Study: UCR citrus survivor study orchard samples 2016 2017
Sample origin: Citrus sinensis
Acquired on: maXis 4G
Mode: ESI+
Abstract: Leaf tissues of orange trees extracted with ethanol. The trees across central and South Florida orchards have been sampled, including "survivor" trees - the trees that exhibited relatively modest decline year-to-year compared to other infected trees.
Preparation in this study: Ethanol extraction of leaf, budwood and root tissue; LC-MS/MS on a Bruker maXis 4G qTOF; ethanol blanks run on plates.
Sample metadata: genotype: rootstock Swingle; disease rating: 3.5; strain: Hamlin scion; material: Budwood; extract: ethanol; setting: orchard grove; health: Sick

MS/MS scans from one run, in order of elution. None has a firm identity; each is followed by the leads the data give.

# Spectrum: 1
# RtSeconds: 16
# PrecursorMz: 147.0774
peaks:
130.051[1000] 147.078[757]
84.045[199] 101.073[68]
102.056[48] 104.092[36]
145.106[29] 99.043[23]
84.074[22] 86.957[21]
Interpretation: [M+H]+ of C5H10N2O3; best candidate, uncertain: Glutamine, NC(=O)CCC(N)C(=O)O. Class: Carboxylic acids and derivatives. Confidence 0.66.
Chance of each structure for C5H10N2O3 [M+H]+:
  0.66 Glutamine, NC(=O)CCC(N)C(=O)O
  0.34 other
Peak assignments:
  147.078: precursor
  130.051: C5H8NO3+
  102.056: C4H8NO2+
  84.045: C4H6NO+

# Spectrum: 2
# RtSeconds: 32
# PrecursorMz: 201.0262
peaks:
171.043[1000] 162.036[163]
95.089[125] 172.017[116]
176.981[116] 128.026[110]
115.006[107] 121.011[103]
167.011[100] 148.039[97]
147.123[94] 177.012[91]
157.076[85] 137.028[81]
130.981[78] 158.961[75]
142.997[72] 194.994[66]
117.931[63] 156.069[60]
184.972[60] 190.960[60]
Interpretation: Fragments with one fitting formula: 142.997 C5H3O5+. Formula: undetermined. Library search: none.

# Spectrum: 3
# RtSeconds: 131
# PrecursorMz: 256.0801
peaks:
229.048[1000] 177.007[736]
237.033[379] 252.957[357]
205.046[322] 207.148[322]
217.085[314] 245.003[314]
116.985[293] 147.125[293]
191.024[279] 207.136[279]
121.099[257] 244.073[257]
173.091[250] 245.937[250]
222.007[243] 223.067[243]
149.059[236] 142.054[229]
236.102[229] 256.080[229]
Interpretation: Formula: undetermined. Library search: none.

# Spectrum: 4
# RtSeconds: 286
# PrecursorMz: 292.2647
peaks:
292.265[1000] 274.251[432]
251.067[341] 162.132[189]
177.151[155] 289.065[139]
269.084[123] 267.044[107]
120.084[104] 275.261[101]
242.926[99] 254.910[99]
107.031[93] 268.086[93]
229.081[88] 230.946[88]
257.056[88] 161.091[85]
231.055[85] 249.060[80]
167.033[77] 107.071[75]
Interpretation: Ion formula probably C19H34NO+.

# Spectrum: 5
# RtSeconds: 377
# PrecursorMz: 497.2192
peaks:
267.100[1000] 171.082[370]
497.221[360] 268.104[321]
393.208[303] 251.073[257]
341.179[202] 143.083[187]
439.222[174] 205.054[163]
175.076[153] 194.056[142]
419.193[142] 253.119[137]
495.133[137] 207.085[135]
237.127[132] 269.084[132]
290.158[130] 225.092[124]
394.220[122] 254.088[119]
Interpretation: Ion formula probably C28H33O8+. A better scan would help confirm this.

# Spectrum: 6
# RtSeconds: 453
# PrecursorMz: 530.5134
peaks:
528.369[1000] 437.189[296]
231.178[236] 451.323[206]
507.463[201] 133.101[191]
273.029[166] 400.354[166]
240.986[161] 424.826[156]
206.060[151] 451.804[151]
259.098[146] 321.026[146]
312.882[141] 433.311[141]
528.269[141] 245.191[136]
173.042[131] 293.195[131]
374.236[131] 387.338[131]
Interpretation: Fragments with one fitting formula: 133.101 C10H13+. Formula: undetermined. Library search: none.

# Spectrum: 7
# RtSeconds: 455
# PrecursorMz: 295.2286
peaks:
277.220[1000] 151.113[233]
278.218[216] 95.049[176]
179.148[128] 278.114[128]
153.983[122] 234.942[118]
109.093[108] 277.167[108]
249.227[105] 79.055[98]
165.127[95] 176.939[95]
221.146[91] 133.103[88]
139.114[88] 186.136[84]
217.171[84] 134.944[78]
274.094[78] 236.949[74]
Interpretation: Ion formula probably C18H31O3+.

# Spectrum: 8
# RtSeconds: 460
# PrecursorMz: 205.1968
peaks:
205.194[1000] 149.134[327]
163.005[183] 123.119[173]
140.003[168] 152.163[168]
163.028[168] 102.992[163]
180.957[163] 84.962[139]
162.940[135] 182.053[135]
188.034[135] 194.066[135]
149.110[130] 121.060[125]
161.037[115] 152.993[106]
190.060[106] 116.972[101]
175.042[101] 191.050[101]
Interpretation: Composition C15H25+; not identified further. A better scan would help confirm this. Much of the strong signal is not assigned to this ion.

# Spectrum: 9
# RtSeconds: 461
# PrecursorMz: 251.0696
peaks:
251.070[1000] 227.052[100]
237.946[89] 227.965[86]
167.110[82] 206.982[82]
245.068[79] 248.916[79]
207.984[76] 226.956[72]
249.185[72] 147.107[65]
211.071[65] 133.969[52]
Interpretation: Ion formula probably C14H12NaO3+. This ion alone may not settle the call.

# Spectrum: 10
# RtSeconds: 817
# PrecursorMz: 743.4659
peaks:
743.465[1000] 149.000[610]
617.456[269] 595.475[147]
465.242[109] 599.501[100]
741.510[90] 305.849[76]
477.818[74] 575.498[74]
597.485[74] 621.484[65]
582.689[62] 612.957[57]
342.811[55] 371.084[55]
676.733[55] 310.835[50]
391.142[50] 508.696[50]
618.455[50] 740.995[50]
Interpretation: Candidate ion formulas, none certain: C43H68O8P+ (63% of fragment height). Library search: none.

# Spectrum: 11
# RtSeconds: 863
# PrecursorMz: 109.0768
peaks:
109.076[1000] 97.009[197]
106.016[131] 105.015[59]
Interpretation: Ion formula probably C6H9N2+. Possibly formed in the source.
